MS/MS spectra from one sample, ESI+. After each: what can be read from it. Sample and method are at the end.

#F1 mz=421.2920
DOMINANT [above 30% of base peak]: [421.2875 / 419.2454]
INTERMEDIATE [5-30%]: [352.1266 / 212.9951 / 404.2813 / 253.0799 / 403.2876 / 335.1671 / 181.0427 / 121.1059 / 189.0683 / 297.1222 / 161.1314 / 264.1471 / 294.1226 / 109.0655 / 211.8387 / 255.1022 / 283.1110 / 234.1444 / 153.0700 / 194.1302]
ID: By mass alone: 109.0655 C7H9O+. No confident formula. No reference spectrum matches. Elutes at 270 s.

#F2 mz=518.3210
DOMINANT [above 30% of base peak]: [459.2456 [C21H41NaO7P+ (C3H9N lost)] / 104.1070 [C5H14NO+]]
INTERMEDIATE [5-30%]: [317.2016 / 313.2718 [C19H37O3+] / 461.2600 / 515.3779 / 460.2503 / 516.3779 / 191.1127 / 239.2303 / 314.2734 / 516.3165 / 459.3183 / 502.3287 / 96.0545 / 111.0872 / 121.0403 / 516.3375 / 128.0614 / 164.0611 [C13H8+•] / 223.2085 / 443.2878 [C22H45NaO5P+ (C2H5NO2 lost)]]
ID: A weak lead: LPC 16:0, C24H50NO7P, [M+Na]+. Elutes at 336 s.

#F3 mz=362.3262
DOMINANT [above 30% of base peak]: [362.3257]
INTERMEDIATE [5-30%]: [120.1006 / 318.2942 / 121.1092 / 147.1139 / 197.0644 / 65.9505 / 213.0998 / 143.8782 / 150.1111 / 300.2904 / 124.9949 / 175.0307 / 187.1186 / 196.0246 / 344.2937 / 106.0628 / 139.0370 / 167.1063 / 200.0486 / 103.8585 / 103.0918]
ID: Tentative composition C20H44NO4+. Elutes at 293 s.

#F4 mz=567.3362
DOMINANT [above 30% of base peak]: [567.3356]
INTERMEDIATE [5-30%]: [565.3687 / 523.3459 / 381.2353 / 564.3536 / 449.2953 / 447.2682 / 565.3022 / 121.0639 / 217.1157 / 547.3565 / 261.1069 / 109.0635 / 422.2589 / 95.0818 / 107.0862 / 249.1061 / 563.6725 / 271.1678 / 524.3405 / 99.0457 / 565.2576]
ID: Neutral losses: CO2 to 523.3459. By mass alone: 107.0862 C8H11+. No confident formula. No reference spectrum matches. Elutes at 289 s.

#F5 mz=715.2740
DOMINANT [above 30% of base peak]: [177.0547 [C10H9O3+] / 145.0286 [C9H5O2+]]
INTERMEDIATE [5-30%]: [137.0609 / 149.0594 [C9H9O2+] / 117.0324 [C8H5O+] / 178.0569 / 146.0316 / 163.0731]
MINOR [below 5%]: [203.1053 [C13H15O2+] / 247.0539 / 133.0654 [C9H9O+] / 509.3159 / 134.0342 / 227.1250 / 433.2651 / 175.0749 [C11H11O2+] / 453.2409 [C31H33O3+] / 147.0321]
ID: C40H43O12+; most likely C40H42O12 as [M+H]+. No structure assigned. Elutes at 306 s.
Ranked candidates for C40H42O12 [M+H]+: COc1cc(C=CC(=O)OCC(Cc2ccc(O)c(OC)c2)C(COC(=O)C=Cc2ccc(O)c(OC)c2)Cc2ccc(O)c(OC)c2)ccc1O: 0.30 | COc1ccc(C=CC(=O)OCC(Cc2ccc(O)c(OC)c2)C(COC(=O)C=Cc2ccc(O)c(OC)c2)Cc2ccc(O)c(OC)c2)cc1O: 0.05 | COc1ccc(CC(COC(=O)C=Cc2ccc(O)c(OC)c2)C(COC(=O)C=Cc2ccc(O)c(OC)c2)Cc2ccc(O)c(OC)c2)cc1O (in silico): 0.03 | something else: 0.62

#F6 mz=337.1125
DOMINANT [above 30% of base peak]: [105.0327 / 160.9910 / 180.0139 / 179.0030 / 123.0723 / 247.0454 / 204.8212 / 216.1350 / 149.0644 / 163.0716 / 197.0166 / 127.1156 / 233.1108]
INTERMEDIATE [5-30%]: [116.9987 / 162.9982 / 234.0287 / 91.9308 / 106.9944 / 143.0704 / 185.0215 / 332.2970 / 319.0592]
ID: By mass alone: 143.0704 C7H11O3+. No confident formula. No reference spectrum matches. Elutes at 320 s.

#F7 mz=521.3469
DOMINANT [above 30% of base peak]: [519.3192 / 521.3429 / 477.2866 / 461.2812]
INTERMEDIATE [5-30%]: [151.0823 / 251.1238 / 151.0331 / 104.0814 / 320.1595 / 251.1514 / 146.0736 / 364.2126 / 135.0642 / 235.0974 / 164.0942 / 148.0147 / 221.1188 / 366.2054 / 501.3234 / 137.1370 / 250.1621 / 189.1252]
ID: By mass alone: 104.0814 C3H10N3O+. No confident formula. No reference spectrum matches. Elutes at 272 s.

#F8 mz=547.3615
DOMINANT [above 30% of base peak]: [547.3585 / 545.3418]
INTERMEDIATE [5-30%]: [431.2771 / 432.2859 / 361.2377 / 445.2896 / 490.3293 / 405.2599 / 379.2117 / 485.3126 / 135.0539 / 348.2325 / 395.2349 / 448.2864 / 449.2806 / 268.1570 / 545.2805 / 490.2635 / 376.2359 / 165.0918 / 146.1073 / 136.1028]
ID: By mass alone: 165.0918 C10H13O2+. No confident formula. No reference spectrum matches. Elutes at 334 s.

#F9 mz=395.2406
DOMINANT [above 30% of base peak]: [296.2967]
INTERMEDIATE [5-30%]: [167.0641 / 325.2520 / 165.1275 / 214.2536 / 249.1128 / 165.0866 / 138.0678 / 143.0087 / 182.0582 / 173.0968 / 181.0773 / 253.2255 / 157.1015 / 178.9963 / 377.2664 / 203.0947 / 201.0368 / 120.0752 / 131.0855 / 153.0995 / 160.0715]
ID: By mass alone: 157.1015 C12H13+, 131.0855 C10H11+. No confident formula. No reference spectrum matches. Elutes at 332 s.

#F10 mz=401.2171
DOMINANT [above 30% of base peak]: [111.0445 [C6H7O2+] / 201.1125 [C10H17O4+] / 101.0597 [C5H9O2+] / 183.1012 [C10H15O3+]]
INTERMEDIATE [5-30%]: [129.0530 / 255.1597 [C14H23O4+ (C6H10O4 lost)] / 112.0471 / 102.0633 / 175.0726 / 273.1721 / 202.1183 / 243.1108 / 150.9151 / 121.0687 / 310.2974 / 160.1369 / 253.1907 / 107.0933 / 174.0725 / 184.1082 / 64.9930 / 149.1001]
ID: Tentative composition C20H33O8+. Elutes at 299 s.

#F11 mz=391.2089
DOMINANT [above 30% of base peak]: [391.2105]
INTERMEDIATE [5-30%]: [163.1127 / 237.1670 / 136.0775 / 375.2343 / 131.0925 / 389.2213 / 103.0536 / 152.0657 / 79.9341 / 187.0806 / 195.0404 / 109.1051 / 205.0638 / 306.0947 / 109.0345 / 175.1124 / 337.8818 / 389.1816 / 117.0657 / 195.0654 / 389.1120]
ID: Tentative composition C20H32NaO6+. Elutes at 281 s.

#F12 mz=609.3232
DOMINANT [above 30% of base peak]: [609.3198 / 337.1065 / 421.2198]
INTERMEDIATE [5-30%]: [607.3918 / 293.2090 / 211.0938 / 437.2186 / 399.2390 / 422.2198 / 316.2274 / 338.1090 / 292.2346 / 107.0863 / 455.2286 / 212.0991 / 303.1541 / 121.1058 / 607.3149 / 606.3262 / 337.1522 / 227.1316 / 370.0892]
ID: By mass alone: 107.0863 C8H11+. No confident formula. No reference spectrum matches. Elutes at 323 s.

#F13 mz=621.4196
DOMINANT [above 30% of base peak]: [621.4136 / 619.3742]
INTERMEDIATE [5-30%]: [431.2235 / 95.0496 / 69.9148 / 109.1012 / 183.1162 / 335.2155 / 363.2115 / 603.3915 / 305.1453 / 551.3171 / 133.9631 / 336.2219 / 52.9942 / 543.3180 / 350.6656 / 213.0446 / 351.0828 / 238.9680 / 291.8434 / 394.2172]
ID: By mass alone: 109.1012 C8H13+, 95.0496 C6H7O+. No confident formula. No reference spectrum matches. Elutes at 288 s.

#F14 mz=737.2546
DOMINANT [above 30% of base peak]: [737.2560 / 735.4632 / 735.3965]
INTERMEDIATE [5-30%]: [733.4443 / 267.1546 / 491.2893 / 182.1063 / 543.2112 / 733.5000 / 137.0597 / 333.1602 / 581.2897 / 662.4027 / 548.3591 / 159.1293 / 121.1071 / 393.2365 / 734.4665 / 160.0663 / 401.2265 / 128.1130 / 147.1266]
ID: Tentative composition C40H42NaO12+. A better scan would help confirm this. Elutes at 306 s.

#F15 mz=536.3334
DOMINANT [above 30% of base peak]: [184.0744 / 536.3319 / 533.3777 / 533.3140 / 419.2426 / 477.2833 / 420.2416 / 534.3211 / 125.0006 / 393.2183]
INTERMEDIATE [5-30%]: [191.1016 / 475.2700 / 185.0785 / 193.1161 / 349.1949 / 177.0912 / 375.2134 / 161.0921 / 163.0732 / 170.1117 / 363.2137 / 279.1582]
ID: No confident formula. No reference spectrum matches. Elutes at 278 s.

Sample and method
Species named by the depositors: Homo sapiens
Instrument: maXis
Preparation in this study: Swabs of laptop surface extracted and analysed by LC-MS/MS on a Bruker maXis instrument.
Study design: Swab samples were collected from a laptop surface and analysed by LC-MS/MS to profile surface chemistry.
Setting: laptop surface
Material: laptop surface swab
Title: laptop v3
